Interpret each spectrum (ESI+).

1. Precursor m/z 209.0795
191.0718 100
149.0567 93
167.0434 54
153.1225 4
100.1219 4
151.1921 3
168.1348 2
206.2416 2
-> Tentative composition C11H13O4+. RT = 3811 s

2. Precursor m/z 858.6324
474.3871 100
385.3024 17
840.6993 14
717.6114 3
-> Ion formula C51H89NO7P+; adduct and structure open. This scan alone may not settle the call. RT = 3818 s

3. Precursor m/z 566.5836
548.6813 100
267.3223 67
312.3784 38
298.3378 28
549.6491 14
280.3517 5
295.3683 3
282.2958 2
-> Ion formula C37H76NO2+; adduct and structure open. This scan alone may not settle the call. Much of the strong signal is not assigned to this ion. RT = 3820 s

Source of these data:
Organism or sample type: Homo sapiens
MS platform: LTQ Orbitrap Velos
Treatment: mock infection
Time: 12 h
Method: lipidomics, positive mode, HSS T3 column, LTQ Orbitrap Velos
Extract: MPLEx chloroform phase (lipids)
Material: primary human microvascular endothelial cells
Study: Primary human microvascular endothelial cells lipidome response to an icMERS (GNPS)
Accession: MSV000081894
